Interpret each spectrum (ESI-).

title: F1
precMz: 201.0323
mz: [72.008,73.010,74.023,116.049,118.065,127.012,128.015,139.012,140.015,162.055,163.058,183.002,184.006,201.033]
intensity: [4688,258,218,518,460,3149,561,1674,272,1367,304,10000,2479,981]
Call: Low-mass fragments fit 139.012 C5H3N2O3-, 72.008 C2H2NO2-. No confident formula. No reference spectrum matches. Retention 387 s. Collision energy 30.

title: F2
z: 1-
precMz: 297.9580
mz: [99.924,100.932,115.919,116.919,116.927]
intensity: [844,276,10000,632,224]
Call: Reads as inorganic or metal-containing ion. Retention 388 s. Collision energy 30.

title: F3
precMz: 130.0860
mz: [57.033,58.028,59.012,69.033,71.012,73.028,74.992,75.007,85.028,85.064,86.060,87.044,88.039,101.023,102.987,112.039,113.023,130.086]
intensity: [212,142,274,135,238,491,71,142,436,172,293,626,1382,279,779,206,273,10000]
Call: Likely formula C6H13NO2 ([M-H]-, ion C6H12NO2-). Retention 386 s. Collision energy 30.
Peak formulas, by exact mass: 130.086 = C6H12NO2- (precursor); 88.039 = C3H6NO2- loss of C3H6; 87.044 = C4H7O2- loss of C2H5N; 86.060 = C4H8NO- loss of C2H4O; 85.064 = C5H9O- loss of CH3NO; 85.028 = C4H5O2- loss of C2H7N; 73.028 = C3H5O2- loss of C3H7N; 71.012 = C3H3O2- loss of C3H9N; 69.033 = C4H5O- loss of C2H7NO; 59.012 = C2H3O2- loss of C4H9N; 58.028 = C2H4NO- loss of C4H8O; 57.033 = C3H5O- loss of C3H7NO

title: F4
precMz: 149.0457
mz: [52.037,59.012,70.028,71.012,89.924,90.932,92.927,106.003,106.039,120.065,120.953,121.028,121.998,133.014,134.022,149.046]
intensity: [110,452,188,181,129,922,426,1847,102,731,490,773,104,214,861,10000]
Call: Ion formula probably C6H5N4O-. Retention 392 s. Collision energy 30.
Peak formulas, by exact mass: 149.046 = C6H5N4O- (precursor); 106.039 = C5H4N3- loss of HNCO; 106.003 = C4N3O- loss of C2H5N

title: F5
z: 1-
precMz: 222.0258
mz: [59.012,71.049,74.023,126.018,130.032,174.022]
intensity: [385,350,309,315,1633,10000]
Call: Precursor loses CH4S to 174.022. Tentative formulas, best first: C7H12NO3S2- (score 0.78, explains 100%); C6H8NO8- (score 0.22, explains 81%). Top candidate: [M-H]- of C7H13NO3S2. Assuming C7H12NO3S2-: fragments: 174.022 C6H8NO3S-, 130.032 C5H8NOS-. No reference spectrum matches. Retention 388 s. Collision energy 30.

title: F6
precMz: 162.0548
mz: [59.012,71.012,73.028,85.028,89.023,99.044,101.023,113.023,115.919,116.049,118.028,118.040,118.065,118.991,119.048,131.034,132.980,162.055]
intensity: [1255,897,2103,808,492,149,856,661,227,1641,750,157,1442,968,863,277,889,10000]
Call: Precursor loses HNCO to 119.048, CO2 to 118.065, CH2O2 to 116.049. Tentative formulas, best first: C9H8NO2- (score 0.94, explains 59%). Assuming C9H8NO2-: peaks explained: 119.048 C8H7O-, 118.065 C8H8N-, 118.028 C7H4NO-, 116.049 C8H6N-, 85.028 C4H5O2-, 73.028 C3H5O2-, 71.012 C3H3O2-, 59.012 C2H3O2-. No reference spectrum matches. Retention 388 s. Collision energy 30.

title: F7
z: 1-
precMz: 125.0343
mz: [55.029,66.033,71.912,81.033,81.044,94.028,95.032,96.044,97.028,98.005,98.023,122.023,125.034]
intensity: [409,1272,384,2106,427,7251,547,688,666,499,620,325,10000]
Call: Likely formula C5H6N2O2 ([M-H]-, ion C5H5N2O2-). Retention 384 s. Collision energy 30.

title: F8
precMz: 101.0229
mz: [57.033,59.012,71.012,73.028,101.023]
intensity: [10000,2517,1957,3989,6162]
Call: The ion is C4H5O3-. This scan alone may not settle the call. Retention 389 s. Collision energy 30.
Peak formulas, by exact mass: 101.023 = C4H5O3- (precursor); 73.028 = C3H5O2- loss of CO; 71.012 = C3H3O2- loss of CH2O; 59.012 = C2H3O2- loss of C2H2O; 57.033 = C3H5O- loss of CO2

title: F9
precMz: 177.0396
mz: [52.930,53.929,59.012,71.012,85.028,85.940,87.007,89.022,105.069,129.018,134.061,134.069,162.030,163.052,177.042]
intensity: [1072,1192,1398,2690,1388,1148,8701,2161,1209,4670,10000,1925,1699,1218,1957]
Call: The ion is C6H9O6-. Retention 390 s. Collision energy 30.
Peak formulas, by exact mass: 129.018 = C5H5O4- loss of CH4O2; 89.022 = C3H5O3- loss of C3H4O3; 87.007 = C3H3O3- loss of C3H6O3; 85.028 = C4H5O2- loss of C2H4O4; 71.012 = C3H3O2-; 59.012 = C2H3O2-

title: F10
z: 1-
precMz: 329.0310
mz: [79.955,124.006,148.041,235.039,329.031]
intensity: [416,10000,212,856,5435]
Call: Likely formula C9H18N2O5S3 ([M-H]-, ion C9H17N2O5S3-). Likely class: Carboxylic acids and derivatives. Retention 386 s. Collision energy 30.
Chance of each structure for C9H18N2O5S3 [M-H]-: CSCSCC(NC(C)=O)C(=O)NCCS(=O)(=O)O, p=0.48; other, p=0.52
Peak formulas, by exact mass: 329.031 = C9H17N2O5S3- (precursor); 124.006 = C2H6NO3S-

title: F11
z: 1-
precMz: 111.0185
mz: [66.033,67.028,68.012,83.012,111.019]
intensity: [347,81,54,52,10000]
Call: Likely formula C4H4N2O2 ([M-H]-, ion C4H3N2O2-). Retention 386 s. Collision energy 30.

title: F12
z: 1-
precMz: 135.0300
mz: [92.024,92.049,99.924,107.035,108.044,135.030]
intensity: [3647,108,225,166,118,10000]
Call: Ion formula probably C5H3N4O-. Retention 384 s. Collision energy 30.
Peak formulas, by exact mass: 135.030 = C5H3N4O- (precursor); 107.035 = C4H3N4- loss of CO; 92.024 = C4H2N3- loss of HNCO

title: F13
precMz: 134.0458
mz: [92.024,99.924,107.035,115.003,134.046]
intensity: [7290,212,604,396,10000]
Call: The ion is C5H4N5-. This scan alone may not settle the call. Retention 391 s. Collision energy 30.
Peak formulas, by exact mass: 134.046 = C5H4N5- (precursor); 107.035 = C4H3N4- loss of HCN; 92.024 = C4H2N3- loss of CH2N2

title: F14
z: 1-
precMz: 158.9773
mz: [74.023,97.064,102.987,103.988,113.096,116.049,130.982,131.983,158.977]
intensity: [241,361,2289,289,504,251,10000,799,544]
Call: Reads as magnesium adduct ion (MgC3H3O6-). This scan alone may not settle the call. Retention 387 s. Collision energy 30.

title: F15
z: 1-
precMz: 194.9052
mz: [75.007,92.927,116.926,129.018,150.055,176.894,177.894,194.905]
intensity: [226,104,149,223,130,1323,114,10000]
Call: Reads as inorganic or metal-containing ion. Retention 389 s. Collision energy 30.

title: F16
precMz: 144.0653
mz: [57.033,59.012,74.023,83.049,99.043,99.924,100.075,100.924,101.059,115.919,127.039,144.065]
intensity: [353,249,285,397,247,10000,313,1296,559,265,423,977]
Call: The ion is C6H10NO3-. Much of the strong signal is not assigned to this ion. The spectrum may be mixed. Retention 385 s. Collision energy 30.

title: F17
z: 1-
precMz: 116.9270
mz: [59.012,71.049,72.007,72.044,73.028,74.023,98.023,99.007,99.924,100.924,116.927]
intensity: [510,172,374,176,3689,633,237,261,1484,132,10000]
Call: No confident formula. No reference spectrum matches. Retention 388 s. Collision energy 30.

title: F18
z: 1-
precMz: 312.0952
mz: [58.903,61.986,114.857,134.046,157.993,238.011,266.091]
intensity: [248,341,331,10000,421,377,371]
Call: No confident formula. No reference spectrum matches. Retention 392 s. Collision energy 30.

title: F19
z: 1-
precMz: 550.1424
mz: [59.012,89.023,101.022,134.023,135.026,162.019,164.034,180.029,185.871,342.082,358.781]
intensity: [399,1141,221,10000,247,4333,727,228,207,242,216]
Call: Low-mass fragments fit 89.023 C3H5O3-. Tentative formulas, best first: C21H28NO16- (score 0.27, explains 84%). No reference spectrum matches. Retention 389 s. Collision energy 30.

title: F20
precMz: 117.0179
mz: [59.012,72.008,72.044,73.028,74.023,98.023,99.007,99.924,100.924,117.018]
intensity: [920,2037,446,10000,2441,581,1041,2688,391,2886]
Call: Precursor loses CO2 to 73.028. Tentative formulas, best first: C4H5O4- (score 0.84, explains 42%). Top candidate: [M-H]- of C4H6O4. Assuming C4H5O4-: fragments: 99.007 C4H3O3-, 73.028 C3H5O2-, 59.012 C2H3O2-. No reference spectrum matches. The spectrum may be mixed. Retention 391 s. Collision energy 30.

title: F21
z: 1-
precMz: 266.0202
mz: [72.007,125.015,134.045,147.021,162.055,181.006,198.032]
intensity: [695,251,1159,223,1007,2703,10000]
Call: Likely formula C9H10ClNO2 ([M-H+HCOONa]-, ion C10H10ClNNaO4-). This ion alone may not settle the call. Retention 388 s. Collision energy 30.
Peak formulas, by exact mass: 198.032 = C9H9ClNO2- loss of CHNaO2; 181.006 = C9H6ClO2- loss of CH4NNaO2; 162.055 = C9H8NO2-; 134.045 = C4H8NO4-

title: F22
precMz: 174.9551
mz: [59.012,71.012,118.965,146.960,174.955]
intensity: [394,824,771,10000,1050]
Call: Reads as inorganic or metal-containing ion. Retention 387 s. Collision energy 30.

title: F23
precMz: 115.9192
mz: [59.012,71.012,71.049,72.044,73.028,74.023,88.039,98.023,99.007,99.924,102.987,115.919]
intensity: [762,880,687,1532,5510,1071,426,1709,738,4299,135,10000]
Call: No confident formula. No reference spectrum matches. The spectrum may be mixed. Retention 387 s. Collision energy 30.

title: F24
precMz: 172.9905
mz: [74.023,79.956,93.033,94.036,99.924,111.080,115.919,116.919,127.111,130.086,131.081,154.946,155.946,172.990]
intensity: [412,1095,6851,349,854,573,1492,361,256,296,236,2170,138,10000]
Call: Precursor loses SO3 to 93.033. No confident formula. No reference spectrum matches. The spectrum may be mixed. Retention 389 s. Collision energy 30.

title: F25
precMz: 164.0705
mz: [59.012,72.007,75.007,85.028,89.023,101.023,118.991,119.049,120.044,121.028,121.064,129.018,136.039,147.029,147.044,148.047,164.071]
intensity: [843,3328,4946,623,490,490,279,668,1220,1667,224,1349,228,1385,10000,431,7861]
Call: Tentatively Phenylalanine, NC(Cc1ccccc1)C(=O)O (C9H11NO2, [M-H]-). Retention 391 s. Collision energy 30.
Chance of each structure for C9H11NO2 [M-H]-: Phenylalanine, NC(Cc1ccccc1)C(=O)O, p=0.53; other, p=0.47
Peak formulas, by exact mass: 164.071 = C9H10NO2- (precursor); 147.044 = C9H7O2- loss of NH3; 121.028 = C7H5O2- loss of C2H5N; 120.044 = C7H6NO- loss of C2H4O; 119.049 = C8H7O- loss of CH3NO; 85.028 = C4H5O2- loss of C5H5N; 72.007 = C2H2NO2- loss of C7H8; 59.012 = C2H3O2-

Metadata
Species: Mus musculus
Instrument: Thermo Q Exactive Orbitrap
Material: kidney
Time: day 21 after surgery
Treatment: unilateral ischemia-reperfusion (UIR)
Method: negative mode
Strain: C57BL/6
This injection: surgery: UIR
Project: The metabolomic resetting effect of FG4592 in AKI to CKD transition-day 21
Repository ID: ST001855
